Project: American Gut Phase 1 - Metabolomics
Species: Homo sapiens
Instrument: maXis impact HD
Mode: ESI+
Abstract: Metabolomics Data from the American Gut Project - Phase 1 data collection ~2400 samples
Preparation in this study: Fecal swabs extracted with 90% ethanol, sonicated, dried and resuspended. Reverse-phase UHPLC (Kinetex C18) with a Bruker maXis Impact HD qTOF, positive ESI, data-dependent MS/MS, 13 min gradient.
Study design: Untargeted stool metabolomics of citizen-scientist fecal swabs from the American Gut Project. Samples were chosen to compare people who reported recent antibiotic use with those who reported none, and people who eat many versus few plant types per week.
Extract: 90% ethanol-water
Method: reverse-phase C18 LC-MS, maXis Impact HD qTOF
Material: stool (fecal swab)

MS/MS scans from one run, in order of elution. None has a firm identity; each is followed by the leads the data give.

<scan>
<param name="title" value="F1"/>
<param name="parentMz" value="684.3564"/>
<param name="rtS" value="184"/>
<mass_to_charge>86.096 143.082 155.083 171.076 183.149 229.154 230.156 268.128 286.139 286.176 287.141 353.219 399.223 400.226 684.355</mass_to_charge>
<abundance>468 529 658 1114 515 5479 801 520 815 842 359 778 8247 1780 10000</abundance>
<ion>"C5H12N+" "C6H11N2O2+" "" "C7H11N2O3+" "C10H19N2O+" "C11H21N2O3+" "" "C12H18N3O4+" "" "" "" "" "C18H31N4O6+" "" "C30H50N7O11+ precursor"</ion>
</scan>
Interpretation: Likely formula C30H49N7O11 ([M+H]+, ion C30H50N7O11+).

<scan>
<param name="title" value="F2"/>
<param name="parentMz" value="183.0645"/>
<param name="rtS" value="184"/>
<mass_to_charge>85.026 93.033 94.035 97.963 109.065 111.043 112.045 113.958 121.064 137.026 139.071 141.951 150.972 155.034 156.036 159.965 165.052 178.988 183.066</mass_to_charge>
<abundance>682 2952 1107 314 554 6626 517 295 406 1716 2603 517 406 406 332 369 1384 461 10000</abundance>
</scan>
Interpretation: Precursor loses H2O to 165.052. By mass alone: 155.034 C7H7O4+, 109.065 C7H9O+.

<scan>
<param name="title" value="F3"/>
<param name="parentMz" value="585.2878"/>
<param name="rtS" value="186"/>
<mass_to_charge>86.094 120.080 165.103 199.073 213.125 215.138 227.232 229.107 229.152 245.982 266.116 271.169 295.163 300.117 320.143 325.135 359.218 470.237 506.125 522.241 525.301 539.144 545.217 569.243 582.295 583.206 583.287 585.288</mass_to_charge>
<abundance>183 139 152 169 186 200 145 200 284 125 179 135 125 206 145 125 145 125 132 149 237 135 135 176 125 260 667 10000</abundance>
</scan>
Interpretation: By mass alone: 120.080 C8H10N+.

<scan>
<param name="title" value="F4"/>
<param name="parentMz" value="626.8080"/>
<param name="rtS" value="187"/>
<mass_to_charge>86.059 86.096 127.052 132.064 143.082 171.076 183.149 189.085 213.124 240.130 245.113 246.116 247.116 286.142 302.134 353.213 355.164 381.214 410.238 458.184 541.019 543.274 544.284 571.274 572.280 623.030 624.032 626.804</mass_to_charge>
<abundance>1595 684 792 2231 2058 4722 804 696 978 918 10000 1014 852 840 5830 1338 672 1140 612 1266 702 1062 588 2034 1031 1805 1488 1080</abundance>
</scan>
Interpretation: By mass alone: 132.064 C5H10NO3+, 86.096 C5H12N+, 86.059 C4H8NO+.

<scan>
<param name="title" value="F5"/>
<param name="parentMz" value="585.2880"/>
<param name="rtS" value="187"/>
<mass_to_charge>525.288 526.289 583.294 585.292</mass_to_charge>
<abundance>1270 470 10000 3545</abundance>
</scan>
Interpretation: Ion formula probably C24H50KO13+. This ion alone may not settle the call. Some main peaks are unassigned, so the spectrum may be mixed.

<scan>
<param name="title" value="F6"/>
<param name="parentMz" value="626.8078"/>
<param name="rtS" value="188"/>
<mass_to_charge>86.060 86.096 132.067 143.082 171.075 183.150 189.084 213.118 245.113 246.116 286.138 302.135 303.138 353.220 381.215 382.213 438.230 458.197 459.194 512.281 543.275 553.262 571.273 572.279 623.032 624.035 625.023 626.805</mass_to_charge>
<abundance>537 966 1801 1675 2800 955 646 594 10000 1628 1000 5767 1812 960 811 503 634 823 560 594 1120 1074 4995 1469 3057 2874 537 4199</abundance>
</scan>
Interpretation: By mass alone: 171.075 C7H11N2O3+, 86.096 C5H12N+, 86.060 C4H8NO+.

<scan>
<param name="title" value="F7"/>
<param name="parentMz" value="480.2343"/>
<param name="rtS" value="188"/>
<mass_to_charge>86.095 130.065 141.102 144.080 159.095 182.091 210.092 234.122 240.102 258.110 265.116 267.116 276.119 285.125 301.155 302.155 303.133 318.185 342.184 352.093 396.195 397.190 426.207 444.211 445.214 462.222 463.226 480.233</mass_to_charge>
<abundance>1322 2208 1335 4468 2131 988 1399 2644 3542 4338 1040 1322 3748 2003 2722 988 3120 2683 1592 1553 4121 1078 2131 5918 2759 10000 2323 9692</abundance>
<ion>"C5H12N+" "C9H8N+" "C7H13N2O+" "C10H10N+" "" "C8H12N3O2+" "" "C12H16N3O2+" "C15H14NO2+" "C15H16NO3+" "C13H17N2O4+" "C9H19N2O7+" "" "C21H17O+" "C20H19N3+•" "C9H24N3O8+" "C16H19N2O4+" "C22H24NO+" "C12H28N3O8+" "" "" "" "" "C23H30N3O6+ (2 H2O lost)" "" "C23H32N3O7+ (H2O lost)" "" "C23H34N3O8+ precursor"</ion>
</scan>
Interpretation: Likely formula C23H33N3O8 ([M+H]+, ion C23H34N3O8+). Class: Carboxylic acids and derivatives.

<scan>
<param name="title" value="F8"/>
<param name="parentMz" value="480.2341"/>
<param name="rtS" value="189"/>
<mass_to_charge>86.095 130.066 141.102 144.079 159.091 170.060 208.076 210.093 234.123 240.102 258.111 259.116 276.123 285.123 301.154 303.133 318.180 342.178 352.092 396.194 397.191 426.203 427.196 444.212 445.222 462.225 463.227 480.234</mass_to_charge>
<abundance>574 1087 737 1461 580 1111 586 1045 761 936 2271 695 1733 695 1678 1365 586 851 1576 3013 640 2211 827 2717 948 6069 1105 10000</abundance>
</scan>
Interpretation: Ion formula probably C23H34N3O8+. This scan alone may not settle the call.

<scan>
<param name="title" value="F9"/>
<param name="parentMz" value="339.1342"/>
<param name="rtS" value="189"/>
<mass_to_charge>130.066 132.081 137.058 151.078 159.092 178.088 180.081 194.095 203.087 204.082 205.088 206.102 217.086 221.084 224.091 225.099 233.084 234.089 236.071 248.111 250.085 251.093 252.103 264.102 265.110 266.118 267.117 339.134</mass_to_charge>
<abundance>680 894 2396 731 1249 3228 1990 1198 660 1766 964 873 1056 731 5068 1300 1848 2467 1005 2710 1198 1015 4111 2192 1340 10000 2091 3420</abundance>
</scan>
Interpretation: Composition C19H19N2O4+; not identified further. This scan alone may not settle the call.

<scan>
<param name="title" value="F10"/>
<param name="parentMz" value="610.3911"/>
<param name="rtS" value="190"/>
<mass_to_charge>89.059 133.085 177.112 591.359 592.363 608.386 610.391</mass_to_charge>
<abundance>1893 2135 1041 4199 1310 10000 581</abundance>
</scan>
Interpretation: [M+NH4]+ of C26H54O14; a weak lead is HO-PEG13-OH, OCCOCCOCCOCCOCCOCCOCCOCCOCCOCCOCCOCCOCCO or something close to it. The selected precursor is its M+2 isotope peak.

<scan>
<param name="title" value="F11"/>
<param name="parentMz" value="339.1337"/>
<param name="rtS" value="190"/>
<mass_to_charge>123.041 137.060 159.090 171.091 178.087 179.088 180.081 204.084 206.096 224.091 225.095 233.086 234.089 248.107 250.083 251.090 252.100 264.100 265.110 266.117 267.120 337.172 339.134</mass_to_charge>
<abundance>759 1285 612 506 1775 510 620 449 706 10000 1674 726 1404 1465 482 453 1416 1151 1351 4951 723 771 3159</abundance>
<ion>"" "" "C10H11N2+" "C11H11N2+" "" "" "" "" "C15H12N+" "C11H14NO4+" "" "" "C16H12NO+" "C17H14NO+ (C2H5NO3 lost)" "" "" "C16H14NO2+ (C3H5NO2 lost)" "C17H14NO2+ (C2H5NO2 lost)" "C17H15NO2+•" "C17H16NO2+ (C2H3NO2 lost)" "" "" "C19H19N2O4+ precursor"</ion>
</scan>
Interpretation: [M+H]+ of C19H18N2O4; a weak lead is COc1cc(C2NC(C(=O)O)Cc3c2[nH]c2ccccc32)ccc1O or something close to it. Class: Harmala alkaloids.
Chance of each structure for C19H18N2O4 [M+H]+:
  COc1cc(C2NC(C(=O)O)Cc3c2[nH]c2ccccc32)ccc1O (0.27)
  COc1ccc(C2NC(C(=O)O)Cc3c2[nH]c2ccccc32)cc1O (0.15)
  not listed (0.58)

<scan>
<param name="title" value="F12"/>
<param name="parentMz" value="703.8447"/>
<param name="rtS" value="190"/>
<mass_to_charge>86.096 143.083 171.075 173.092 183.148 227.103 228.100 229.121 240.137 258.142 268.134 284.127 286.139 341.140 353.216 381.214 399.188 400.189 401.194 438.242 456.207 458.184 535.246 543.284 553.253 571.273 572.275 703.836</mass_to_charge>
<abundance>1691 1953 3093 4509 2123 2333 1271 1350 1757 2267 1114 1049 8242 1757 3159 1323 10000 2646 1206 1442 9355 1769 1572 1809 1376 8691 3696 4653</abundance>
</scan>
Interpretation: By mass alone: 171.075 C7H11N2O3+, 86.096 C5H12N+.

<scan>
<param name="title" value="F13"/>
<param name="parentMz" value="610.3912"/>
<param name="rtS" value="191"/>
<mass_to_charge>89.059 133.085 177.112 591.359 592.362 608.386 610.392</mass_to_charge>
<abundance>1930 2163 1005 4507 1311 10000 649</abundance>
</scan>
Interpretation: [M+NH4]+ of C26H54O14; best candidate, uncertain: HO-PEG13-OH, OCCOCCOCCOCCOCCOCCOCCOCCOCCOCCOCCOCCOCCO. The selected precursor is its M+2 isotope peak.

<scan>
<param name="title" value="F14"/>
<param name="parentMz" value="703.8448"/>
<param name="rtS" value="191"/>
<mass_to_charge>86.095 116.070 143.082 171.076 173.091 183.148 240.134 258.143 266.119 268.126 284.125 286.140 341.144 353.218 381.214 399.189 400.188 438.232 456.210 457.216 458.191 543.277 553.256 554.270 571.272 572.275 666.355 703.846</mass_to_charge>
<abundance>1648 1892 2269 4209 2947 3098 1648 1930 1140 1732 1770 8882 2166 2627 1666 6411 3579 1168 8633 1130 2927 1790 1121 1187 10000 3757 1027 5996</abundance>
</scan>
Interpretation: By mass alone: 173.091 C7H13N2O3+, 116.070 C5H10NO2+.

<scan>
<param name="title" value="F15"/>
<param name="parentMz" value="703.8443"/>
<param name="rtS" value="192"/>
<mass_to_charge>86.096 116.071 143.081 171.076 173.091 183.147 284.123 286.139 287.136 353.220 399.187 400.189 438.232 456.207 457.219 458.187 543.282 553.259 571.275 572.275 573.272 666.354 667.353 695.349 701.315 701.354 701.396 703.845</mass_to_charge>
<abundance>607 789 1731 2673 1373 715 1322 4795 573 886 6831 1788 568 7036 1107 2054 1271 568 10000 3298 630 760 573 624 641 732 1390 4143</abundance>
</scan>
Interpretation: By mass alone: 173.091 C7H13N2O3+, 171.076 C7H11N2O3+, 116.071 C5H10NO2+, 86.096 C5H12N+.

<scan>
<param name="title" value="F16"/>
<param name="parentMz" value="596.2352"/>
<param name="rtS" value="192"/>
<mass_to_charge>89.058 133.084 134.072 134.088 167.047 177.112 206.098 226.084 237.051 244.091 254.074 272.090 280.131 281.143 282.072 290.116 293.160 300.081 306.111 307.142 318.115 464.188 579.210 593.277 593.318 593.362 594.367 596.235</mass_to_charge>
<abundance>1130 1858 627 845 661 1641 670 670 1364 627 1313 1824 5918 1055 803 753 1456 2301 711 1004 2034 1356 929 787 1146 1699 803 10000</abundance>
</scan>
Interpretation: No confident match or formula.

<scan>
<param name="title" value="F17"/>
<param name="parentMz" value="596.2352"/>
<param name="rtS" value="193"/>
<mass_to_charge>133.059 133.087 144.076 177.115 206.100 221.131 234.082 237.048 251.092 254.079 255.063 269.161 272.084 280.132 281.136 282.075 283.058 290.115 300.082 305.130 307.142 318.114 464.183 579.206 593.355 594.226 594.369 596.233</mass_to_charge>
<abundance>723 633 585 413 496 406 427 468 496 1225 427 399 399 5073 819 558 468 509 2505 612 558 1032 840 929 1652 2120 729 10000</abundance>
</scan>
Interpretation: Precursor loses NH3 to 579.206. By mass alone: 144.076 C5H10N3O2+.

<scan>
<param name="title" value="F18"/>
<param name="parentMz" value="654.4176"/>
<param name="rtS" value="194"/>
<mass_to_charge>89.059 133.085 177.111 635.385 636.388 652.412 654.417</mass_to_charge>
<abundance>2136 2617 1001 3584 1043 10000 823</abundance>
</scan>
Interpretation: [M+NH4]+ of C28H58O15, probably HO-PEG14-OH, OCCOCCOCCOCCOCCOCCOCCOCCOCCOCCOCCOCCOCCOCCO. The selected precursor is its M+2 isotope peak.

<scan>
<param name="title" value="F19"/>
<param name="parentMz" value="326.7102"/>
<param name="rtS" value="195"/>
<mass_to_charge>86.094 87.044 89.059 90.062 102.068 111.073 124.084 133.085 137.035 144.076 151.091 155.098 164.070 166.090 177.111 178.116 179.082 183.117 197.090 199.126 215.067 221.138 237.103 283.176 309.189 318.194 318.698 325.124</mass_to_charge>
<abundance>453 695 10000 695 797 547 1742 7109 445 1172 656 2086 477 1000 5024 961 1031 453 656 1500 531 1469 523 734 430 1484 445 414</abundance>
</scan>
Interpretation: By mass alone: 89.059 C4H9O2+, 87.044 C4H7O2+.
